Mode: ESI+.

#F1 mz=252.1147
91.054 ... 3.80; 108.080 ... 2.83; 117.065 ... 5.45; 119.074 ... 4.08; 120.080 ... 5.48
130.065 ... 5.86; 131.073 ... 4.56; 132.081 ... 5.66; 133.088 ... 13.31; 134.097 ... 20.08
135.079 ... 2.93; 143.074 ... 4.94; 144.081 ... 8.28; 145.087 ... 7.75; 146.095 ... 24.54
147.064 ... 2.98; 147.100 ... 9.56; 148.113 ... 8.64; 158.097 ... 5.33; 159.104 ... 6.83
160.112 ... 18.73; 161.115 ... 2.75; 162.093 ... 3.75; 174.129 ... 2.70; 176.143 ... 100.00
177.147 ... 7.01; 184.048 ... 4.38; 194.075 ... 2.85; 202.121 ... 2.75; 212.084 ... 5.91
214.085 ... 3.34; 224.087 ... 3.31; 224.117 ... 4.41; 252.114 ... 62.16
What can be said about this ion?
Ranked ion formulas (unconfirmed): C14H19ClNO+, score 0.35. Retention time: 852 s.

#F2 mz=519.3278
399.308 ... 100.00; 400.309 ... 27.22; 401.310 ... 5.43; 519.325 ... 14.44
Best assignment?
Ion C28H48NaO7+, likely [M+Na]+ of C28H48O7; structure open. Retention time: 661 s.
Chance of each structure for C28H48O7 [M+Na]+: CCCCCCCCCCCCCOCCOCCOCCOCCOC(=O)c1ccccc1O (in silico), p=12% | other, p=88%

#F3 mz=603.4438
133.086 ... 1.78; 144.079 ... 1.03; 177.111 ... 1.70; 377.211 ... 1.17 "C16H34NaO8+"; 419.229 ... 0.93 "C18H36NaO9+"
603.444 ... 100.00 "C31H64NaO9+ (precursor)"
Identity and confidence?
Ion C31H64NaO9+, likely [M+Na]+ of C31H64O9; structure open. Retention time: 596 s.
Chance of each structure for C31H64O9 [M+Na]+: CCCCCCCCCCCCCOCCOCCOCCOCCOCCOCCOCCOCCOCC, p=16% | CCCCCCCCCCCCCCCOCCOCCOCCOCCOCCOCCOCCOCCO, p=5% | CCCCCCCCCCCCOCC(C)OCC(C)OCC(C)OCCOCCOCCOCCOCCO, p=4% | other, p=75%

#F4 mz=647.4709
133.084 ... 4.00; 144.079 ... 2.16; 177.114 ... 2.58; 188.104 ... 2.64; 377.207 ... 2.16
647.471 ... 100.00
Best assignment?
Ion C33H68NaO10+, likely [M+Na]+ of C33H68O10; structure open. This scan alone may not settle the call. Retention time: 592 s.
Chance of each structure for C33H68O10 [M+Na]+: CCCCCCCCCCCCCCCOCCOCCOCCOCCOCCOCCOCCOCCOCCO, p=15% | CCCCCCCCCCCCOCC(C)OCC(C)OCC(C)OCCOCCOCCOCCOCCOCCO, p=6% | CCCCCCCCCCCCCOCCOCCOCCOCCOCCOCCOCCOCCOCCOCC, p=5% | other, p=74%

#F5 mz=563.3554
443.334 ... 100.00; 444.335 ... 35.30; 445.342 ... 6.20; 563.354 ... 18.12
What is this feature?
Tentative composition C30H52NaO8+. Retention time: 656 s.
Chance of each structure for C30H52O8 [M+Na]+: CCCCCCCCCCCCCOCCOCCOCCOCCOCCOC(=O)c1ccccc1O (in silico), p=14% | other, p=86%

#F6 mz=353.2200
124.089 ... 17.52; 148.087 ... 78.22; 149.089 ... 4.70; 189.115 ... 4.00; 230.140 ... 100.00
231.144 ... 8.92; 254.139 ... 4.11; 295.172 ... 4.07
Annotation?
Ranked ion formulas (unconfirmed): C22H29N2O2+, score 0.27. Retention time: 860 s.

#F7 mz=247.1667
107.061 ... 9.08 "C6H7N2+"; 124.088 ... 100.00 "C6H10N3+"; 125.088 ... 7.70; 148.087 ... 37.01 "C8H10N3+"; 149.090 ... 3.91
165.113 ... 17.55 "C8H13N4+"; 166.121 ... 1.28; 189.114 ... 6.45 "C10H13N4+"; 206.142 ... 1.32; 230.139 ... 1.44
What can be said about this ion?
Tentative composition C12H19N6+. Retention time: 854 s.

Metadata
Study organism: Homo sapiens
Instrument: maXis
Material: child mattress dust
Health: no asthma
Dataset: Mattress Dust
